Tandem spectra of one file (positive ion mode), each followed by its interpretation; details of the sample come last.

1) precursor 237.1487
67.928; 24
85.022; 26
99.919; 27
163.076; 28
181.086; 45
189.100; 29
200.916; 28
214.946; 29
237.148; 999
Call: Composition C14H21O3+; not identified further. A better scan would help confirm this. RT 2.0 min.

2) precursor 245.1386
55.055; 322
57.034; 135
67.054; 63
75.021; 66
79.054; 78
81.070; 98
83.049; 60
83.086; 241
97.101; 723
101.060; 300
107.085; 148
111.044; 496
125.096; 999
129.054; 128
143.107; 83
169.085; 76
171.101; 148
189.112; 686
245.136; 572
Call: Mass differences fit C6H10O5 to 83.086. Candidate ion formulas, none certain: C12H21O5+ (score 0.85, explains 97%). The first would be C12H20O5 as [M+H]+. Under C12H21O5+: fragment formulas: 189.112 C9H17O4+, 171.101 C9H15O3+, 169.085 C9H13O3+, 143.107 C8H15O2+, 129.054 C6H9O3+, 125.096 C8H13O+, 111.044 C6H7O2+, 107.085 C8H11+, 101.060 C5H9O2+, 97.101 C7H13+, 83.086 C6H11+, 83.049 C5H7O+, 81.070 C6H9+, 79.054 C6H7+, 67.054 C5H7+, 57.034 C3H5O+, 55.055 C4H7+. RT 2.0 min.

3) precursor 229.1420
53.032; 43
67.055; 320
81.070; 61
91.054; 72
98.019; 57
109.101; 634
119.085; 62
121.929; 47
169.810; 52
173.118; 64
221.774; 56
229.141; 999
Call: Candidate ion formulas, none certain: C11H18N4Na+ (score 0.10, explains 68%). RT 2.1 min.

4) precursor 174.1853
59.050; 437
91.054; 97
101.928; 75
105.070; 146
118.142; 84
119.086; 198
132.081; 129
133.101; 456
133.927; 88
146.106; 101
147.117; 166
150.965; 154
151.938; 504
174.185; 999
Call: Ion formula probably C10H24NO+. A better scan would help confirm this. RT 2.1 min.

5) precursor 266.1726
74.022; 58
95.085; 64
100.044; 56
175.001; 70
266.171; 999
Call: Ion formula probably C13H25NNaO3+. Another ion of the same compound would help confirm this. RT 2.1 min.

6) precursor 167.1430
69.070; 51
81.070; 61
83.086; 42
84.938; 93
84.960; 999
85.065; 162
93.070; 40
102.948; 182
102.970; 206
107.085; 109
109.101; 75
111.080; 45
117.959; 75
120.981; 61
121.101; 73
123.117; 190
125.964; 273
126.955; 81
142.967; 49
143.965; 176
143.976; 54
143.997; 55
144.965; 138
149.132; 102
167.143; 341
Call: Reads as inorganic or metal-containing ion. (p = 0.80). RT 2.2 min.

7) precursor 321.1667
71.013; 34 <C3H3O2+>
123.042; 62 <C5H8NaO2+>
141.903; 38
172.121; 46
187.971; 39
263.124; 52
321.167; 999 <precursor>
Call: Ion formula probably C16H26NaO5+. A better scan would help confirm this. (p = 0.86). RT 2.3 min.

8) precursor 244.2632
57.070; 72 <C4H9+>
58.065; 16 <C3H8N+>
62.060; 98 <C2H8NO+>
71.086; 65 <C5H11+>
76.076; 31 <C3H10NO+>
95.086; 26 <C7H11+>
119.085; 23
133.101; 19
147.117; 19
149.133; 25
174.883; 15
227.084; 109
244.263; 999 <precursor>
Call: C15H34NO+; most likely C15H33NO as [M+H]+. No structure assigned. (p = 0.84). RT 2.4 min.
Candidates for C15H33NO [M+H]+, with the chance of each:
- laurixamine, CCCCCCCCCCCCOCCCN, p=14%
- 2-(tridecan-2-ylamino)ethanol, CCCCCCCCCCCC(C)NCCO, p=7%
- something else, p=79%

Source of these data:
Acquired on: Q Exactive
Sample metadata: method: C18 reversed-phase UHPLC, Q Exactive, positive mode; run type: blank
Dataset: SEED - Rat Cecum
